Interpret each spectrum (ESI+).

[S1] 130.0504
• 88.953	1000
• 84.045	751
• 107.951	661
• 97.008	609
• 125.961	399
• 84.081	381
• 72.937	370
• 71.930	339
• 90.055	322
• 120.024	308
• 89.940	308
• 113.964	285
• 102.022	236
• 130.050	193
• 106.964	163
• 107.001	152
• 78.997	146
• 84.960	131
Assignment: Likely formula C5H7NO3 ([M+H]+, ion C5H8NO3+). Much of the strong signal is not assigned to this ion. RT = 0.6 min

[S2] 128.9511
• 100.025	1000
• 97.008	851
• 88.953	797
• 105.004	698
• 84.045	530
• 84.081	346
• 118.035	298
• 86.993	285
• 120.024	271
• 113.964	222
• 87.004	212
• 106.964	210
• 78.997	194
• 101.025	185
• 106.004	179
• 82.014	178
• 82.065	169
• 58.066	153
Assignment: Unassigned. RT = 0.7 min

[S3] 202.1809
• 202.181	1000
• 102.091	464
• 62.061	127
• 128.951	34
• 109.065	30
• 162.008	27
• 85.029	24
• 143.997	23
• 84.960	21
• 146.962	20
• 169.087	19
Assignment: [M+H]+ of C11H23NO2; a weak lead is 4-Hydroxy-1-(2-hydroxyethyl)-2,2,6,6-tetramethylpiperidine, CC1(C)CC(O)CC(C)(C)N1CCO or something close to it. A better scan would help confirm this. RT = 0.7 min.
Candidates for C11H23NO2 [M+H]+, with the chance of each: 4-Hydroxy-1-(2-hydroxyethyl)-2,2,6,6-tetramethylpiperidine, CC1(C)CC(O)CC(C)(C)N1CCO 38%; 1-(2-hydroxyethyl)-2,2,5,5-tetramethylpiperidin-4-ol, CC1(C)CN(CCO)C(C)(C)CC1O 8%; 1-hydroxy-2,2,6-trimethyl-6-propylpiperidin-4-ol, CCCC1(C)CC(O)CC(C)(C)N1O 4%; 1-(2-hydroxyethyl)-2,2,5,6-tetramethylpiperidin-4-ol, CC1C(O)CC(C)(C)N(CCO)C1C 3%; 1-(2-hydroxyethyl)-2,2,6,6-tetramethylpiperidin-3-ol, CC1(C)CCC(O)C(C)(C)N1CCO 3%; something else 44%
Fragment ions: 62.061 C2H8NO+; 85.029 C4H5O2+; 102.091 C5H12NO+; 109.065 C7H9O+; 202.181 C11H24NO2+ (precursor)

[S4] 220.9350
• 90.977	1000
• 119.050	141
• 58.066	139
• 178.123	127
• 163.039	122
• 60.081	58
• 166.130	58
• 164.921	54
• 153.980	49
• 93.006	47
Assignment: Unknown. RT = 0.7 min

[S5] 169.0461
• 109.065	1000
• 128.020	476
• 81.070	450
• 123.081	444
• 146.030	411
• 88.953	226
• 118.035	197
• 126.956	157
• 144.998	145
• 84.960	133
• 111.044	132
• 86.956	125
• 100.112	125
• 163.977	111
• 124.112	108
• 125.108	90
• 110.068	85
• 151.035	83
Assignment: Unassigned. RT = 0.7 min

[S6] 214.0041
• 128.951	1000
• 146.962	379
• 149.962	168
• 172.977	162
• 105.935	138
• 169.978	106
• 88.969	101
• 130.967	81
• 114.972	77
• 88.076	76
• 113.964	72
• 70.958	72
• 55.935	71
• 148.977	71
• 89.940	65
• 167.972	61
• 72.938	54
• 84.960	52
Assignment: Reads as inorganic or metal-containing ion. RT = 0.8 min

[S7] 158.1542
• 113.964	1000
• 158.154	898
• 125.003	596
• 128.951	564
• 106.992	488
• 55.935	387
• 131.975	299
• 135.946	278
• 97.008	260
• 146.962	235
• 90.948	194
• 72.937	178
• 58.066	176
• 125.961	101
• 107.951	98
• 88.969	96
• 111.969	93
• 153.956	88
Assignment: Ion formula probably C9H20NO+. This spectrum alone may not be enough to confirm it. Much of the strong signal is not assigned to this ion. RT = 0.9 min

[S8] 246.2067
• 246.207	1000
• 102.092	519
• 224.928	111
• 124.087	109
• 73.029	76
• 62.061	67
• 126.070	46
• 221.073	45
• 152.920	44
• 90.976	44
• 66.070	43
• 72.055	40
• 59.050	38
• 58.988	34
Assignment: The ion is C13H28NO3+. A better scan would help confirm this. RT = 1.1 min.
Fragment ions: 59.050 C3H7O+; 62.061 C2H8NO+; 73.029 C3H5O2+; 102.092 C5H12NO+; 246.207 C13H28NO3+ (precursor)

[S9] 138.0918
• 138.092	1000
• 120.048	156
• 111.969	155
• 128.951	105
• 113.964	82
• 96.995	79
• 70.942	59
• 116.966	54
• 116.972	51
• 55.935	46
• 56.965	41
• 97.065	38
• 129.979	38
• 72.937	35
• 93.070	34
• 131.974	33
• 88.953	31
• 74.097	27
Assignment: Ion formula probably C8H12NO+. This spectrum alone may not be enough to confirm it. RT = 1.5 min

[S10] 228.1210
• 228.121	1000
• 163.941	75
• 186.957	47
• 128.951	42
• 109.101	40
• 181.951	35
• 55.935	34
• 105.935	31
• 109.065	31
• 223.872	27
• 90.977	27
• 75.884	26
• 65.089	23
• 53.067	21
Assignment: The ion is C9H19NNaO4+. This ion alone may not settle the call. RT = 1.8 min

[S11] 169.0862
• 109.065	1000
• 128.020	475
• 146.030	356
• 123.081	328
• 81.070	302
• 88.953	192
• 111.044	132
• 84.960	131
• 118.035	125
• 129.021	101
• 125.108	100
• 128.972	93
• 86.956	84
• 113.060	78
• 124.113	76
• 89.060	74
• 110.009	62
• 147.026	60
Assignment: Likely formula C9H12O3 ([M+H]+, ion C9H13O3+). RT = 2.4 min.
Candidates for C9H12O3 [M+H]+, with the chance of each: 3,5-dimethyl-5-(2-oxopropyl)furan-2-one, CC(=O)CC1(C)C=C(C)C(=O)O1 13%; 3-methyl-2-(3-oxobutyl)-2H-furan-5-one, CC(=O)CCC1OC(=O)C=C1C 8%; CC(=O)CCC1=C(C)COC1=O (in silico) 7%; CC(=O)CC1OC(=O)C(C)=C1C (in silico) 3%; something else 69%
Fragment ions: 81.070 C6H9+; 89.060 C4H9O2+; 109.065 C7H9O+; 111.044 C6H7O2+; 113.060 C6H9O2+; 123.081 C8H11O+

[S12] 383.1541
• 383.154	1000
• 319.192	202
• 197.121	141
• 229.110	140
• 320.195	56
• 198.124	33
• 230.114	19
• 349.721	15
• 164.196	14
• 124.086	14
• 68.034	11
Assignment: Tentative formulas, best first: C20H23N4O2S+ (score 0.35, explains 62%). RT = 3.0 min

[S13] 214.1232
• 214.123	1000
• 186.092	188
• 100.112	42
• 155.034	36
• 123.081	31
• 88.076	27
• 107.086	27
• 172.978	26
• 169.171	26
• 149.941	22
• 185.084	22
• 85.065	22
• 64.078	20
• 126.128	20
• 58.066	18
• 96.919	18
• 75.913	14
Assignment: Likely formula C14H15NO ([M+H]+, ion C14H16NO+). RT = 3.9 min.
Fragment ions: 58.066 C3H8N+; 85.065 C5H9O+; 88.076 C4H10NO+; 107.086 C8H11+; 123.081 C8H11O+; 185.084 C12H11NO+•; 186.092 C12H12NO+; 214.123 C14H16NO+ (precursor)

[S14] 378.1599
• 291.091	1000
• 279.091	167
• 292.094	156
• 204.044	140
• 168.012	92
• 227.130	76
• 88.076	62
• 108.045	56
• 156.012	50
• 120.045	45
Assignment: Ion formula probably C17H24N5O3S+. RT = 4.0 min.
Fragment ions: 88.076 C4H10NO+; 108.045 C6H6NO+; 120.045 C7H6NO+; 156.012 C6H6NO2S+; 168.012 C7H6NO2S+; 227.130 C13H15N4+; 279.091 C12H15N4O2S+; 291.091 C13H15N4O2S+

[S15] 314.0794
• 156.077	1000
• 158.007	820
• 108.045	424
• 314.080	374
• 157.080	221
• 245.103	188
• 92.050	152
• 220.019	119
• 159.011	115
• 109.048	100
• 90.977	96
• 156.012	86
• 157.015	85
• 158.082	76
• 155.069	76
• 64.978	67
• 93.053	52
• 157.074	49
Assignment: By mass alone: 156.077 C6H10N3O2+, 108.045 C6H6NO+, 92.050 C6H6N+. RT = 4.4 min

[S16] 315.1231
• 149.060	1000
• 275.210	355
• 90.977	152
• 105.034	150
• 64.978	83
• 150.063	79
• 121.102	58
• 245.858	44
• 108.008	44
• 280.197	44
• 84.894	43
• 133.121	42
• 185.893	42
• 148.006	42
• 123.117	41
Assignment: Likely Diethylene glycol dibenzoate, O=C(OCCOCCOC(=O)c1ccccc1)c1ccccc1 (C18H18O5, [M+H]+). RT = 6.1 min.
Candidates for C18H18O5 [M+H]+, with the chance of each: Diethylene glycol dibenzoate, O=C(OCCOCCOC(=O)c1ccccc1)c1ccccc1 84%; something else 16%
Fragment ions: 105.034 C7H5O+ benzoyl; 121.102 C9H13+; 149.060 C9H9O2+

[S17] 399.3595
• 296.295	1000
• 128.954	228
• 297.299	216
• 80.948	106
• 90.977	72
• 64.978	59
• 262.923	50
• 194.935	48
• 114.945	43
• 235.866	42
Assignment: Likely pendecamaine, CCCCCCCCCCCCCCCC(=O)NCCC[N+](C)(C)CC(=O)[O-] or a close isomer (C23H46N2O3, [M+H]+). Class: Carboxylic acids and derivatives. RT = 6.1 min.
Candidates for C23H46N2O3 [M+H]+, with the chance of each: pendecamaine, CCCCCCCCCCCCCCCC(=O)NCCC[N+](C)(C)CC(=O)[O-] 81%; something else 19%
Fragment ions: 296.295 C19H38NO+

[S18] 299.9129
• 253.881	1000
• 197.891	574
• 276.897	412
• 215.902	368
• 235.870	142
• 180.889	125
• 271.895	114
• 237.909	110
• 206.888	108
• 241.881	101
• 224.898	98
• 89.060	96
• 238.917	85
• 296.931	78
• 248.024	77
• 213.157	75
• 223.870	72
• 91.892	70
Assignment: Reads as inorganic or metal-containing ion. RT = 10.0 min

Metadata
Instrument: Q Exactive
Run type: blank
Title: Nicotine Feeding Response Metabolomics
Tags: nicotine, untargetted metabolomics
